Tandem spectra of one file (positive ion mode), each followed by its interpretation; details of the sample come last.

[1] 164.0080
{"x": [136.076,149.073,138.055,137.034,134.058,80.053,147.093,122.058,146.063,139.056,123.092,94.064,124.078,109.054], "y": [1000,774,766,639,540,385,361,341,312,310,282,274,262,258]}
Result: Formula: undetermined. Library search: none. tR 2.4 min.

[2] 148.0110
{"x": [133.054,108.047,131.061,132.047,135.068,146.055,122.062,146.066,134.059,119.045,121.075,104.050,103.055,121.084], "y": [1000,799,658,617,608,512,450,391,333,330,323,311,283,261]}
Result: Formula: undetermined. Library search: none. tR 2.4 min.

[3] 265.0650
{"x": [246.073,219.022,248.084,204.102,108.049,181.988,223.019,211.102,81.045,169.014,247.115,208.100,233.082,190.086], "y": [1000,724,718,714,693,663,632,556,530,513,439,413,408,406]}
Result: Losses from the precursor: C3H6 to 223.019, C2H6O to 219.022. Small ions: 81.045 C4H5N2+. Formula: undetermined. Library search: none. tR 2.4 min.

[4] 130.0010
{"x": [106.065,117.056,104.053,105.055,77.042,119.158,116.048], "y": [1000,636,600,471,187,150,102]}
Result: Formula: undetermined. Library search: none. tR 2.4 min.

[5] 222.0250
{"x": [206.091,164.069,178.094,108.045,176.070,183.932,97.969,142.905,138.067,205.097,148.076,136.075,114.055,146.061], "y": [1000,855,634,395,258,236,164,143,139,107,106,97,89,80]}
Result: Formula: undetermined. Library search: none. tR 2.4 min.

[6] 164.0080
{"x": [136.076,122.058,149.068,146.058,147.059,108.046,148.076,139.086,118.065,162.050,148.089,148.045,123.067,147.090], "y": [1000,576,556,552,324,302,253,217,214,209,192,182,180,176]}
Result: Formula: undetermined. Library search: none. tR 2.4 min.

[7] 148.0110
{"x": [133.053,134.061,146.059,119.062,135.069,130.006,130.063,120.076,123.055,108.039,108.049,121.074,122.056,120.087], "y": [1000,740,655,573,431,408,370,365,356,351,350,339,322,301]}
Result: Formula: undetermined. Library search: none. tR 2.4 min.

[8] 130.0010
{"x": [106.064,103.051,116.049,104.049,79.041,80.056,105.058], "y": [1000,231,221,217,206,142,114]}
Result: Formula: undetermined. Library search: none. tR 2.4 min.

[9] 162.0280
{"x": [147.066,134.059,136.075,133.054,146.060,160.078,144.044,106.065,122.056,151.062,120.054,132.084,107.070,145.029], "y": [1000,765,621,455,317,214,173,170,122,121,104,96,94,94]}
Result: Formula: undetermined. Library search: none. tR 2.4 min.

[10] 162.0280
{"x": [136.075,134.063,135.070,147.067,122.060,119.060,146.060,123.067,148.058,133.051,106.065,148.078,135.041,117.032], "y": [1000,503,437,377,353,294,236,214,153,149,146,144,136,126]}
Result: Formula: undetermined. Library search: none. tR 2.4 min.

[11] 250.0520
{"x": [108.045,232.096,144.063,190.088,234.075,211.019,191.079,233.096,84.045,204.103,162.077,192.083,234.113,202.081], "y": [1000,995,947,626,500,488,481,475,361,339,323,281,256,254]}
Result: Small ions: 108.045 C6H6NO+, 84.045 C4H6NO+. Commonly read as 84.045 (glutamate or glutamine fragment), though other structures fit. Formula: undetermined. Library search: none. tR 2.4 min.

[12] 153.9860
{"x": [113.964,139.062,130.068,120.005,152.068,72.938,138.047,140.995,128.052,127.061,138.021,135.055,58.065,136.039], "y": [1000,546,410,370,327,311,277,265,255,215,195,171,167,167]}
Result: Formula: undetermined. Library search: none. tR 2.5 min.

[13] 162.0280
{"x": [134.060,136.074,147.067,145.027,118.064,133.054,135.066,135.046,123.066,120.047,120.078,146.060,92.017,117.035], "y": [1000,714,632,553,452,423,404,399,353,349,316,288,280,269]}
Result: Formula: undetermined. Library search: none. tR 2.5 min.

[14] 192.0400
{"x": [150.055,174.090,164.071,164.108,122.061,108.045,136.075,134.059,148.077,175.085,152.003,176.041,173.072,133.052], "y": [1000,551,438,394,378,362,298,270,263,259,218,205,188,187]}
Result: Small ions: 108.045 C6H6NO+. Formula: undetermined. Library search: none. tR 2.5 min.

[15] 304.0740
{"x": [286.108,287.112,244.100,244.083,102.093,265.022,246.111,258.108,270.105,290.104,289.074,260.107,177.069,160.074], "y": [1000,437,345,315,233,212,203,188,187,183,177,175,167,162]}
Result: Formula: undetermined. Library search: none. tR 2.5 min.

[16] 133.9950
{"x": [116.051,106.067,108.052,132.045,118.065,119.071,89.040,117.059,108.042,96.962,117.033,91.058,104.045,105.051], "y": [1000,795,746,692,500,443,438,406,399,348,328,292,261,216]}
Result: Formula: undetermined. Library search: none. tR 2.5 min.

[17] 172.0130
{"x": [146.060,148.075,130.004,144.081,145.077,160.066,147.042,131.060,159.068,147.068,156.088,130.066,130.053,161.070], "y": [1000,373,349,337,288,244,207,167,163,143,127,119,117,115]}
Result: Formula: undetermined. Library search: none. tR 2.6 min.

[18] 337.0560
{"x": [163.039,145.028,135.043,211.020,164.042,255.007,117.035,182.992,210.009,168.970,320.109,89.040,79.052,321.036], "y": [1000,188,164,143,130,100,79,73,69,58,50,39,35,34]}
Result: C15H13O9+; most likely C15H12O9 as [M+H]+. No structure assigned. tR 2.6 min.
Structure candidates, most likely first: 2-caffeoylisocitric acid, O=C(O)CC(C(=O)O)C(OC(=O)C=Cc1ccc(O)c(O)c1)C(=O)O as [M+H-H2O]+, p=5% | 2-O-caffeoylglucaric acid, O=C(C=Cc1ccc(O)c(O)c1)OC(C(=O)O)C(O)C(O)C(O)C(=O)O as [M+H-2H2O]+, p=4% | CC(=O)OC(C(=O)O)C(OC(=O)C=Cc1ccc(O)c(O)c1)C(=O)O as [M+H-H2O]+ (in silico), p=3% | something else, p=88%
Annotated peaks: 117.035 C8H5O+ | 163.039 C9H7O3+ (loss of C6H6O6)

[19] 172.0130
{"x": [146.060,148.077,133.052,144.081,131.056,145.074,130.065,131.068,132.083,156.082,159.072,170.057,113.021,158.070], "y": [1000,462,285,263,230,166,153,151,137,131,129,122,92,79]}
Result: Formula: undetermined. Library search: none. tR 2.6 min.

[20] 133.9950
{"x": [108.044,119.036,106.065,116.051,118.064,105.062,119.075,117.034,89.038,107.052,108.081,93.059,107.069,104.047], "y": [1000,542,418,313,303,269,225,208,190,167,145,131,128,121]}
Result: Formula: undetermined. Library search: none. tR 2.6 min.

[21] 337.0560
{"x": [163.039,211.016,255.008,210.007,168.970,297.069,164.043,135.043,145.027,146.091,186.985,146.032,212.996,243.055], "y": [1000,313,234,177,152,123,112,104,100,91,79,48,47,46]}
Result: Tentative composition C15H13O9+. This scan alone may not settle the call. tR 2.6 min.

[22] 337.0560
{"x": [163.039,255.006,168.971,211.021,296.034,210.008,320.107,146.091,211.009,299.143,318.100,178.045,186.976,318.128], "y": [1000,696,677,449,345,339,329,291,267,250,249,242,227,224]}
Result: Tentative composition C15H13O9+. This scan alone may not settle the call. Some main peaks are unassigned, so the spectrum may be mixed. tR 2.6 min.

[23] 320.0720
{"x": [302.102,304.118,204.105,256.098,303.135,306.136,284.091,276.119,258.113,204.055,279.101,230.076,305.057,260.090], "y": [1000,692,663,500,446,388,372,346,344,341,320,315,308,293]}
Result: Formula: undetermined. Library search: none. tR 2.6 min.

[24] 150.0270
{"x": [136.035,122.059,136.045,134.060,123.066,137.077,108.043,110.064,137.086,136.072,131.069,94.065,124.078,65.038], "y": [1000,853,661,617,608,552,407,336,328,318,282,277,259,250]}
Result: Formula: undetermined. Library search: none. tR 2.6 min.

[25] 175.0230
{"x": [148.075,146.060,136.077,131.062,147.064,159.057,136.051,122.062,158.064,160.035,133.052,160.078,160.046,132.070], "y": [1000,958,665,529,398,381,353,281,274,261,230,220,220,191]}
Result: Formula: undetermined. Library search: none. tR 2.6 min.

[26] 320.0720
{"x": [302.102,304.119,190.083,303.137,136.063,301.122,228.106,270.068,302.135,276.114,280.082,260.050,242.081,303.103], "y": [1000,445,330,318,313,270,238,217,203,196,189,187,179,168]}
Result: Losses from the precursor: C2H4O2 to 260.050. Formula: undetermined. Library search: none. tR 2.6 min.

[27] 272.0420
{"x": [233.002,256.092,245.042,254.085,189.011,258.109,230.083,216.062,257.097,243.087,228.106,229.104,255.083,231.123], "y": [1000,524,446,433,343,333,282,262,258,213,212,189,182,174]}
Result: Formula: undetermined. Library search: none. tR 2.6 min.

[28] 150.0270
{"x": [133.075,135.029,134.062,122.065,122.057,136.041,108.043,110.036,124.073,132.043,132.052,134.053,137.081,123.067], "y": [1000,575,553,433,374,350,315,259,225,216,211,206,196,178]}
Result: Formula: undetermined. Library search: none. tR 2.6 min.

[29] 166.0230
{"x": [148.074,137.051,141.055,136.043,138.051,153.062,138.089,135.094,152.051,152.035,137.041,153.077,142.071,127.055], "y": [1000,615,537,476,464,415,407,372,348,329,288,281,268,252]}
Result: Formula: undetermined. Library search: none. tR 2.6 min.

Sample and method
Sample origin: Lecanicillium psalliotae
Instrument: Xevo TQ MS
This injection: strain: H35; medium: coffee
Project: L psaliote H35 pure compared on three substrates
